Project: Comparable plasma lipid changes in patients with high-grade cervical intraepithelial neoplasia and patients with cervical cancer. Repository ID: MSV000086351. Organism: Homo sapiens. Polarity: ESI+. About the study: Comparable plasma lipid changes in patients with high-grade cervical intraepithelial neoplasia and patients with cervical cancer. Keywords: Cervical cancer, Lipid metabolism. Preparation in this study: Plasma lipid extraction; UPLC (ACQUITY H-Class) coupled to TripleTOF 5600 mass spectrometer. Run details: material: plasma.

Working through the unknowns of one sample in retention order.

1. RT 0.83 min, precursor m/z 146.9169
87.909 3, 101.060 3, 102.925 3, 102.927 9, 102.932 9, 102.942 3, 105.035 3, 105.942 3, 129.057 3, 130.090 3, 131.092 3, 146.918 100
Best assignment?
Likely inorganic or metal-containing ion. Estimated probability 0.65.

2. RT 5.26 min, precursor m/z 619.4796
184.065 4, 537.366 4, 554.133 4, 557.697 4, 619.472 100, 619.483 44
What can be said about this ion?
Ion C33H68N2O6P+, likely [M+H]+ of C33H67N2O6P; structure open.

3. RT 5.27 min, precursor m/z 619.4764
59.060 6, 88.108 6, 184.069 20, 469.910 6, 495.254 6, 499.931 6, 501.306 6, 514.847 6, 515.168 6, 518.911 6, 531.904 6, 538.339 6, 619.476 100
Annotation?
Ion formula probably C33H68N2O6P+.

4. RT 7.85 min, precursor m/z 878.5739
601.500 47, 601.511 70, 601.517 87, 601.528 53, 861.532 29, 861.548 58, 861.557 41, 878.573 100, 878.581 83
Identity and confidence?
Ion formula probably C50H82NNaO8P+. This ion alone may not settle the call. Estimated probability 0.54.
Fragment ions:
- 878.573 C50H82NNaO8P+ precursor
- 861.548 C50H79NaO8P+

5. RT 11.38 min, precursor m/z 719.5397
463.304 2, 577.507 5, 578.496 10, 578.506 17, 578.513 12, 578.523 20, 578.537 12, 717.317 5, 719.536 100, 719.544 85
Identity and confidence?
Tentatively the lipid PE 34:1 (C39H76NO8P, [M+H]+). What was isolated is the M+1 isotope of that ion. Estimated probability 0.70.

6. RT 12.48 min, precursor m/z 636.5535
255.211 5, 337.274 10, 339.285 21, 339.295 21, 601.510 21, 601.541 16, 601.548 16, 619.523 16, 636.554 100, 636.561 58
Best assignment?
Ion formula C39H74NO5+; adduct and structure open. Likely class: Glycerolipids. Estimated probability 1.00.
Fragment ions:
- 636.561 C39H74NO5+ precursor
- 636.554 C39H74NO5+ precursor
- 337.274 C21H37O3+
- 255.211 C19H27+

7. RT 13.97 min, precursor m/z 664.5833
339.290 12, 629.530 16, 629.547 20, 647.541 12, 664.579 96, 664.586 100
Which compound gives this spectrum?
Ion formula probably C41H78NO5+. This scan alone may not settle the call. Estimated probability 0.65.
Fragment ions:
- 664.586 C41H78NO5+ precursor
- 629.547 C41H73O4+
- 339.290 C21H39O3+

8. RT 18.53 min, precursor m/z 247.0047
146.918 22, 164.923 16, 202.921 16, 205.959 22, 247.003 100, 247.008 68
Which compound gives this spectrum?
Likely inorganic or metal-containing ion. Estimated probability 0.65.
